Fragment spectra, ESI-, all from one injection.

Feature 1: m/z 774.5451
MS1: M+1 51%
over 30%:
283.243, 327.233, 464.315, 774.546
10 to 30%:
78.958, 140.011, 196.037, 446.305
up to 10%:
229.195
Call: A weak lead: PE O-40:7, C45H78NO7P, [M-H]-. Elutes at 341 s. Energy setting: 30.
Peak formulas, by exact mass: 140.011: C2H7NO4P- | 196.037: C5H11NO5P- | 229.195: C17H25- | 283.243: C21H31- | 327.233: C22H31O2- | 446.305: C23H45NO5P- | 464.315: C23H47NO6P- | 774.546: C45H77NO7P- (precursor)

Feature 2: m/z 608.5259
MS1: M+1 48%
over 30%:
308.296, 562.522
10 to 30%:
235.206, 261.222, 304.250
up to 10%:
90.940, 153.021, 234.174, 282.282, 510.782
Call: The ion is C37H70NO5-. Elutes at 334 s. Energy setting: 30.

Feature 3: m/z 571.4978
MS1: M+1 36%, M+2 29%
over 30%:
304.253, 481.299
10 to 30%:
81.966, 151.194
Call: Tentative composition C34H68ClN2O2-. Another ion of the same compound would help confirm this. Much of the strong signal is not assigned to this ion. Elutes at 343 s. Energy setting: 30.

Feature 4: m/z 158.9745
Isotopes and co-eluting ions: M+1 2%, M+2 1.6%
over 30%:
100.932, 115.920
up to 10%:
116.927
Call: Reads as inorganic or metal-containing ion. Elutes at 346 s. Energy setting: 30.

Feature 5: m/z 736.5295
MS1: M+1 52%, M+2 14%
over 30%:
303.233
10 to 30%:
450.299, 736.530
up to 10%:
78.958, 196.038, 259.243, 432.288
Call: Tentative composition C42H75NO7P-. Elutes at 334 s. Energy setting: 30.
Peak formulas, by exact mass: 196.038: C5H11NO5P- | 259.243: C19H31- | 303.233: C20H31O2- | 432.288: C22H43NO5P- | 450.299: C22H45NO6P- | 736.530: C42H75NO7P- (precursor)

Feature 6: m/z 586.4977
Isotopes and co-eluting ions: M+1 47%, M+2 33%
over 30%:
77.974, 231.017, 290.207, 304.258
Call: The ion is C35H69ClNO3-. Another ion of the same compound would help confirm this. Much of the strong signal is not assigned to this ion. Elutes at 347 s. Energy setting: 30.

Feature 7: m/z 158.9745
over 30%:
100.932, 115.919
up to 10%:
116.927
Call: Reads as inorganic or metal-containing ion. Elutes at 341 s. Energy setting: 30.

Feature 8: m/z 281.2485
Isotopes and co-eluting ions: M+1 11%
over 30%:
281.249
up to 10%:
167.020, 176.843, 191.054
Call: The ion is C18H33O2-. Possibly formed in the source. Elutes at 334 s. Energy setting: 30.

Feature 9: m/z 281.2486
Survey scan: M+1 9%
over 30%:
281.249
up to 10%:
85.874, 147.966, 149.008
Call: The ion is C18H33O2-. Possibly formed in the source. Elutes at 347 s. Energy setting: 30.

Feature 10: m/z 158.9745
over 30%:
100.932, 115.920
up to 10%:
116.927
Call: Reads as inorganic or metal-containing ion. Elutes at 344 s. Energy setting: 30.

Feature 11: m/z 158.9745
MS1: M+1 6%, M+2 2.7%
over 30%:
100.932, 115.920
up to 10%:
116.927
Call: Reads as inorganic or metal-containing ion. Elutes at 336 s. Energy setting: 30.

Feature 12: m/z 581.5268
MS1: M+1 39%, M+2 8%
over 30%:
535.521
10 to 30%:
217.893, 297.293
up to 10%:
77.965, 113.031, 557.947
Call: The ion is C35H69N2O4-. This scan alone may not settle the call. Elutes at 344 s. Energy setting: 30.
Peak formulas, by exact mass: 535.521: C34H67N2O2- loss of CH2O2

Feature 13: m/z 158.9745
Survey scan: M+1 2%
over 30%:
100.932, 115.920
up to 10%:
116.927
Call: Reads as inorganic or metal-containing ion. Elutes at 334 s. Energy setting: 30.

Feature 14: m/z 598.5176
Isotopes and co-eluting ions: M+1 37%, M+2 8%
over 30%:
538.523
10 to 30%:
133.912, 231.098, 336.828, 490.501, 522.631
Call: Reads as inorganic or metal-containing ion. Elutes at 340 s. Energy setting: 30.

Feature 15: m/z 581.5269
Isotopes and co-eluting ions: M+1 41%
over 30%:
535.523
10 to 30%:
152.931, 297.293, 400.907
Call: The ion is C35H69N2O4-. Elutes at 346 s. Energy setting: 30.

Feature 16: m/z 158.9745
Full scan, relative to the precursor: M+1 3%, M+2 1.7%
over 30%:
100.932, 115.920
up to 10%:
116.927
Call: Reads as inorganic or metal-containing ion. Elutes at 339 s. Energy setting: 30.

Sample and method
Organism or sample type: Homo sapiens
Mass spectrometer: Thermo Q Exactive HF hybrid Orbitrap
Study design: Human iPSC-derived cardiomyocytes with HADHA mutation or knockout were compared with wild type after fatty acid supplementation. Untargeted lipidomics was used to study fatty acid oxidation defects and cardiolipin remodeling.
Genotype: wild type
Treatment: fatty acid supplementation
Time: 12 days
Mass range: lowmz
Material: iPSC-derived cardiomyocytes
Method: reversed phase C18, negative mode
Title: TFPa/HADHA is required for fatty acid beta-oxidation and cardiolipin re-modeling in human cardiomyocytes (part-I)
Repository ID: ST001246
